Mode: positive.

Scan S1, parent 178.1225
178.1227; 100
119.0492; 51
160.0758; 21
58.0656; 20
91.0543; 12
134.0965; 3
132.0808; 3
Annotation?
Likely formula C11H16NO ([M]+, ion C11H16NO+). Retention 1.6 min.
Peaks:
- m/z 178.1227 C11H16NO+ (precursor)
- m/z 134.0965 C9H12N+
- m/z 132.0808 C9H10N+
- m/z 119.0492 C8H7O+
- m/z 91.0543 C7H7+
- m/z 58.0656 C3H8N+
Ranked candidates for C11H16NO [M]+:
- (2-formylphenyl)methyl-trimethylazanium, C[N+](C)(C)Cc1ccccc1C=O 0.19
- (3-formylphenyl)methyl-trimethylazanium, C[N+](C)(C)Cc1cccc(C=O)c1 0.05
- trimethyl(phenacyl)azanium, C[N+](C)(C)CC(=O)c1ccccc1 0.03
- something else 0.73

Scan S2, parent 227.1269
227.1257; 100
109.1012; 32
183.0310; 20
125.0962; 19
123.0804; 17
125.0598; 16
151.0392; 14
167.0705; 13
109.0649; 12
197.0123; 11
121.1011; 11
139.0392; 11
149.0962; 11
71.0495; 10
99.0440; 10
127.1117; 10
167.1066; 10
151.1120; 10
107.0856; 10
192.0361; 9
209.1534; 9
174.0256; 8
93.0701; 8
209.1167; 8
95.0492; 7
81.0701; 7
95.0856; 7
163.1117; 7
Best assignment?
Losses from the precursor: H2O to 209.1167, C2H4O2 to 167.1066, C5H8O4 to 95.0856, C6H10O4 to 81.0701. Fragments with one fitting formula: 109.1012 C8H13+, 107.0856 C8H11+, 95.0856 C7H11+, 93.0701 C7H9+, 81.0701 C6H9+, 71.0495 C4H7O+. Retention 1.6 min.

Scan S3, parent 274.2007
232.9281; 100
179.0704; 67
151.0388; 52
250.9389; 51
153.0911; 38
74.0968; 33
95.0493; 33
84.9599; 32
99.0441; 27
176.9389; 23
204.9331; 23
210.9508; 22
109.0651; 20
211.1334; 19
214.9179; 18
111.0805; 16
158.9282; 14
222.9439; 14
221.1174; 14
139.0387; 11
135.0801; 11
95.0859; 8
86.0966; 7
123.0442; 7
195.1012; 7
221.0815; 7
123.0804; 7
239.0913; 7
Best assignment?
Tentative composition C14H28NO4+. This scan alone may not settle the call. Some main peaks are unassigned, so the spectrum may be mixed. Retention 1.6 min.

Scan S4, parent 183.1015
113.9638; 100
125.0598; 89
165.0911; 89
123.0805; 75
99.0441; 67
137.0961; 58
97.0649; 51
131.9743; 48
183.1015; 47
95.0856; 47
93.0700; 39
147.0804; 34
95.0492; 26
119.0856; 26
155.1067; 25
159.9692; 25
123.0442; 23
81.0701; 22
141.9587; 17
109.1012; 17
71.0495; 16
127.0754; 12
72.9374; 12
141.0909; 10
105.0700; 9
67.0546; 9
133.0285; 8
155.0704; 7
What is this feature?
Likely formula C10H14O3 ([M+H]+, ion C10H15O3+). Retention 1.7 min.
Peaks:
- m/z 183.1015 C10H15O3+ (precursor)
- m/z 165.0911 C10H13O2+
- m/z 155.1067 C9H15O2+
- m/z 155.0704 C8H11O3+
- m/z 147.0804 C10H11O+
- m/z 141.0909 C8H13O2+
- m/z 137.0961 C9H13O+
- m/z 127.0754 C7H11O2+
- m/z 125.0598 C7H9O2+
- m/z 123.0442 C7H7O2+
- m/z 119.0856 C9H11+
- m/z 109.1012 C8H13+
- m/z 105.0700 C8H9+
- m/z 99.0441 C5H7O2+
- m/z 97.0649 C6H9O+
- m/z 95.0856 C7H11+
- m/z 95.0492 C6H7O+
- m/z 93.0700 C7H9+
- m/z 81.0701 C6H9+
- m/z 71.0495 C4H7O+
- m/z 67.0546 C5H7+

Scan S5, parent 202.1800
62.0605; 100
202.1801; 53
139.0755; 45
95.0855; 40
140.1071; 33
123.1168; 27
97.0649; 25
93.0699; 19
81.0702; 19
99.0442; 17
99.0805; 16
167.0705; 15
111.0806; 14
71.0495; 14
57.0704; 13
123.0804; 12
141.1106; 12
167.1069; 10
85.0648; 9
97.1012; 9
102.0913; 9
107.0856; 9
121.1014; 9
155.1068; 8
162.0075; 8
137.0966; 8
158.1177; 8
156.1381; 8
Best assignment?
Likely formula C11H23NO2 ([M+H]+, ion C11H24NO2+). Retention 1.7 min.
Peaks:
- m/z 202.1801 C11H24NO2+ (precursor)
- m/z 158.1177 C8H16NO2+
- m/z 156.1381 C9H18NO+
- m/z 140.1071 C8H14NO+
- m/z 123.1168 C9H15+
- m/z 111.0806 C7H11O+
- m/z 107.0856 C8H11+
- m/z 102.0913 C5H12NO+
- m/z 99.0805 C6H11O+
- m/z 99.0442 C5H7O2+
- m/z 97.1012 C7H13+
- m/z 97.0649 C6H9O+
- m/z 95.0855 C7H11+
- m/z 93.0699 C7H9+
- m/z 85.0648 C5H9O+
- m/z 81.0702 C6H9+
- m/z 71.0495 C4H7O+
- m/z 62.0605 C2H8NO+
- m/z 57.0704 C4H9+

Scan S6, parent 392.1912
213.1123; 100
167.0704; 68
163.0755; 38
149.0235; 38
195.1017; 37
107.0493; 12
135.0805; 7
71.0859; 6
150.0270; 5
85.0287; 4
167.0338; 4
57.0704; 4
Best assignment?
[M+NH4]+ of C17H26O9; a weak lead is Dihydrosyringin, COc1cc(CCCO)cc(OC)c1OC1OC(CO)C(O)C(O)C1O or something close to it. Likely class: Organooxygen compounds. Retention 1.7 min.
Peaks:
- m/z 213.1123 C11H17O4+
- m/z 195.1017 C11H15O3+
- m/z 167.0704 C9H11O3+
- m/z 167.0338 C8H7O4+
- m/z 163.0755 C10H11O2+
- m/z 149.0235 C8H5O3+
- m/z 107.0493 C7H7O+
- m/z 85.0287 C4H5O2+
- m/z 71.0859 C5H11+
- m/z 57.0704 C4H9+
Ranked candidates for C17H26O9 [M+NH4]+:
- Dihydrosyringin, COc1cc(CCCO)cc(OC)c1OC1OC(CO)C(O)C(O)C1O 0.62
- something else 0.38

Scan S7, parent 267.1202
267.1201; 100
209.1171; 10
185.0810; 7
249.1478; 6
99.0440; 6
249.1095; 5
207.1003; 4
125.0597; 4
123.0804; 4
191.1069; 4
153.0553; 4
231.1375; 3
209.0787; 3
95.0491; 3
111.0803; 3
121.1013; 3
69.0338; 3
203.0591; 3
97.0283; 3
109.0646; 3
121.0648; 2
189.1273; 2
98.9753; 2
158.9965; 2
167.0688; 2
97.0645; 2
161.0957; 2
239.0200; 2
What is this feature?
Likely formula C12H20O5 ([M+Na]+, ion C12H20NaO5+). This scan alone may not settle the call. Retention 1.7 min.
Peaks:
- m/z 267.1201 C12H20NaO5+ (precursor)
- m/z 249.1095 C12H18NaO4+
- m/z 209.1171 C12H17O3+
- m/z 209.0787 C9H14NaO4+
- m/z 207.1003 C10H16NaO3+
- m/z 191.1069 C12H15O2+
- m/z 185.0810 C9H13O4+
- m/z 167.0688 C7H12NaO3+
- m/z 161.0957 C11H13O+
- m/z 153.0553 C8H9O3+
- m/z 125.0597 C7H9O2+
- m/z 121.0648 C8H9O+
- m/z 111.0803 C7H11O+
- m/z 109.0646 C7H9O+
- m/z 99.0440 C5H7O2+
- m/z 97.0645 C6H9O+
- m/z 97.0283 C5H5O2+
- m/z 95.0491 C6H7O+
- m/z 69.0338 C4H5O+

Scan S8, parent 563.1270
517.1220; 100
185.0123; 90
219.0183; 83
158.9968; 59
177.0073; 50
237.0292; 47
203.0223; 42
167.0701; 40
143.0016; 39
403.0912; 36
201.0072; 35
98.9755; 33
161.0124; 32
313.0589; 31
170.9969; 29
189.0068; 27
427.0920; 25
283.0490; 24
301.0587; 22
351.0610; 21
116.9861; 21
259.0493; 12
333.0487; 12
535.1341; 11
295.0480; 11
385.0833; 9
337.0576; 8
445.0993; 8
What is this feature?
Losses from the precursor: CO to 535.1341, CH2O2 to 517.1220. Ranked ion formulas (unconfirmed): C19H33O15P2+, score 0.10. Retention 1.7 min.

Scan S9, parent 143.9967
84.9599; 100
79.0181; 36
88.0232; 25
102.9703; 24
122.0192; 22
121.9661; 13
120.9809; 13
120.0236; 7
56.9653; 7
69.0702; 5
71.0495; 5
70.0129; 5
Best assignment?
Reads as inorganic or metal-containing ion. This scan alone may not settle the call. Retention 1.7 min.

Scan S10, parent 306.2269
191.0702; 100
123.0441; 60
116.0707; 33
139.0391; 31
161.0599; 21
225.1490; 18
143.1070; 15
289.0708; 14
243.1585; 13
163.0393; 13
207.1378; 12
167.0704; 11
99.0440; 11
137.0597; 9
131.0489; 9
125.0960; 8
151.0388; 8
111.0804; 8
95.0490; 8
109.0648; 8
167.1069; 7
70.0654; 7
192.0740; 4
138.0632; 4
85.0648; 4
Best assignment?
Tentative composition C15H32NO5+. This scan alone may not settle the call. Retention 1.7 min.
Peaks:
- m/z 243.1585 C13H23O4+
- m/z 225.1490 C13H21O3+
- m/z 207.1378 C13H19O2+
- m/z 167.1069 C10H15O2+
- m/z 167.0704 C9H11O3+
- m/z 143.1070 C8H15O2+
- m/z 139.0391 C7H7O3+
- m/z 137.0597 C8H9O2+
- m/z 131.0489 C9H7O+
- m/z 123.0441 C7H7O2+
- m/z 111.0804 C7H11O+
- m/z 109.0648 C7H9O+
- m/z 99.0440 C5H7O2+
- m/z 95.0490 C6H7O+
- m/z 85.0648 C5H9O+

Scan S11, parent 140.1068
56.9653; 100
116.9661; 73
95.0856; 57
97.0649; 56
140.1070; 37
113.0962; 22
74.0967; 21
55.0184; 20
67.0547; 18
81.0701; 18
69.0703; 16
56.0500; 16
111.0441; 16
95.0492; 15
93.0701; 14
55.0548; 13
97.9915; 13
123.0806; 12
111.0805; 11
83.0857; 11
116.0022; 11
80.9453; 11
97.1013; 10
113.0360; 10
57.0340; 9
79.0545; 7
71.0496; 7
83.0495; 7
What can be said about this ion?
The ion is C8H14NO+. Retention 1.7 min.
Peaks:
- m/z 140.1070 C8H14NO+ (precursor)
- m/z 113.0962 C7H13O+
- m/z 111.0805 C7H11O+
- m/z 97.1013 C7H13+
- m/z 97.0649 C6H9O+
- m/z 95.0856 C7H11+
- m/z 95.0492 C6H7O+
- m/z 93.0701 C7H9+
- m/z 83.0857 C6H11+
- m/z 83.0495 C5H7O+
- m/z 81.0701 C6H9+
- m/z 79.0545 C6H7+
- m/z 74.0967 C4H12N+
- m/z 71.0496 C4H7O+
- m/z 69.0703 C5H9+
- m/z 67.0547 C5H7+
- m/z 57.0340 C3H5O+
- m/z 56.0500 C3H6N+
- m/z 55.0548 C4H7+
- m/z 55.0184 C3H3O+

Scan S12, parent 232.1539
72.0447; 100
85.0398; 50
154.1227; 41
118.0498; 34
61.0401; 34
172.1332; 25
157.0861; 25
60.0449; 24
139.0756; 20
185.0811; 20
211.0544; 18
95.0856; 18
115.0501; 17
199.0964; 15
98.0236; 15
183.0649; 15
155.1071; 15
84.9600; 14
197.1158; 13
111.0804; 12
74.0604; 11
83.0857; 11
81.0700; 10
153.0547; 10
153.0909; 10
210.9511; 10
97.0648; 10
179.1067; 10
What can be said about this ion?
Tentative composition C11H22NO4+. Retention 1.7 min.
Peaks:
- m/z 179.1067 C11H15O2+
- m/z 172.1332 C9H18NO2+
- m/z 157.0861 C8H13O3+
- m/z 155.1071 C9H15O2+
- m/z 154.1227 C9H16NO+
- m/z 153.0909 C9H13O2+
- m/z 139.0756 C8H11O2+
- m/z 111.0804 C7H11O+
- m/z 97.0648 C6H9O+
- m/z 95.0856 C7H11+
- m/z 83.0857 C6H11+
- m/z 81.0700 C6H9+

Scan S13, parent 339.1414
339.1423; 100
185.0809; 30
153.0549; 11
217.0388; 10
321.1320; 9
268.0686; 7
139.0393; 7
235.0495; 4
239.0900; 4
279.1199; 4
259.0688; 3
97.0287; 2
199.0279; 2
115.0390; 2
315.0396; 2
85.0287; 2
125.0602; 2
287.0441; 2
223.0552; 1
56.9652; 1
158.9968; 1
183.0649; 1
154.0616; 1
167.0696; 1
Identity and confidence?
Likely formula C15H24O7 ([M+Na]+, ion C15H24NaO7+). Retention 1.7 min.
Peaks:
- m/z 339.1423 C15H24NaO7+ (precursor)
- m/z 321.1320 C15H22NaO6+
- m/z 279.1199 C13H20NaO5+
- m/z 239.0900 C10H16NaO5+
- m/z 185.0809 C9H13O4+
- m/z 183.0649 C9H11O4+
- m/z 167.0696 C9H11O3+
- m/z 153.0549 C8H9O3+
- m/z 139.0393 C7H7O3+
- m/z 125.0602 C7H9O2+
- m/z 115.0390 C5H7O3+
- m/z 97.0287 C5H5O2+
- m/z 85.0287 C4H5O2+

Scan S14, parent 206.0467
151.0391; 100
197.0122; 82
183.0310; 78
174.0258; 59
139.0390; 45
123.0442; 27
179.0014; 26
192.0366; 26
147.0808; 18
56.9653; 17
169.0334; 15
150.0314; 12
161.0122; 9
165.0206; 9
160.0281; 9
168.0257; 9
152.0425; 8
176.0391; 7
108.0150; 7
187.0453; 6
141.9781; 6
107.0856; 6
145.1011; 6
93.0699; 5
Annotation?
Reads as calcium adduct ion (CaC7H13NO2Na+). Retention 1.8 min.

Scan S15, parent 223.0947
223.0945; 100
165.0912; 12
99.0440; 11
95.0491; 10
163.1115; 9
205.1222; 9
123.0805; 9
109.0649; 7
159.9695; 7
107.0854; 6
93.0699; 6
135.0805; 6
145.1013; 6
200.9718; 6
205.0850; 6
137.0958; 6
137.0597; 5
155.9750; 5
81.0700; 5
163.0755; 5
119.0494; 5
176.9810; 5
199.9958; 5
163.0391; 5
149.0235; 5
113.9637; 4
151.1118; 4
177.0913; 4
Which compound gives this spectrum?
Tentative composition C10H16NaO4+. Retention 1.8 min.
Peaks:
- m/z 223.0945 C10H16NaO4+ (precursor)
- m/z 165.0912 C10H13O2+
- m/z 163.0755 C10H11O2+
- m/z 137.0958 C9H13O+
- m/z 137.0597 C8H9O2+
- m/z 119.0494 C8H7O+
- m/z 109.0649 C7H9O+
- m/z 107.0854 C8H11+
- m/z 99.0440 C5H7O2+
- m/z 95.0491 C6H7O+
- m/z 93.0699 C7H9+
- m/z 81.0700 C6H9+

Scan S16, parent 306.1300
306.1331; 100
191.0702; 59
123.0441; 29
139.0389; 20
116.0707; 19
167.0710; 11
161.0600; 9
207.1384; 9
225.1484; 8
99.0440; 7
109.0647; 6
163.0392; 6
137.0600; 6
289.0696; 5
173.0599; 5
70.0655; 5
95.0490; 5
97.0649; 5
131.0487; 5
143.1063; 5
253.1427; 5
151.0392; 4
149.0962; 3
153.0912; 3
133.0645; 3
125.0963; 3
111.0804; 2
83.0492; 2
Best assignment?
Fragments with one fitting formula: 116.0707 C5H10NO2+, 70.0655 C4H8N+. Retention 1.8 min.

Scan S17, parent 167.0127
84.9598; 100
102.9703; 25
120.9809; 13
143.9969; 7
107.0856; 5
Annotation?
Reads as inorganic or metal-containing ion. Retention 1.8 min.

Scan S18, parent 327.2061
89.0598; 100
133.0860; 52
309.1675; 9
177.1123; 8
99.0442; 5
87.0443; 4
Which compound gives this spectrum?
Tentative composition C20H27N2O2+. Another ion of the same compound would help confirm this. Retention 1.8 min.
Peaks:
- m/z 99.0442 C5H7O2+
- m/z 87.0443 C4H7O2+

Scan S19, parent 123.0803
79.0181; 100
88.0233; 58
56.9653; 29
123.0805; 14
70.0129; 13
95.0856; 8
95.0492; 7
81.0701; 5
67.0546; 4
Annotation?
Likely formula C8H10O ([M+H]+, ion C8H11O+). Retention 1.9 min.

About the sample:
Organism: Homo sapiens
Instrument: Q Exactive
Study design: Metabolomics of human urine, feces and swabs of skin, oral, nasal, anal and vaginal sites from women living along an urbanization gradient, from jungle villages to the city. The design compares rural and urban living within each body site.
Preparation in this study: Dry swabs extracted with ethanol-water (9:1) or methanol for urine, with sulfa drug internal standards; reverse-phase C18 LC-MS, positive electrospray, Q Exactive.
Material: nasal cavity
Method: C18 positive ESI, Q Exactive
Clinical group: healthy
Extract: ethanol-water (9:1)
Study: Amerindians UrbanizationGradient
Tags: feces, urine, skin, urban
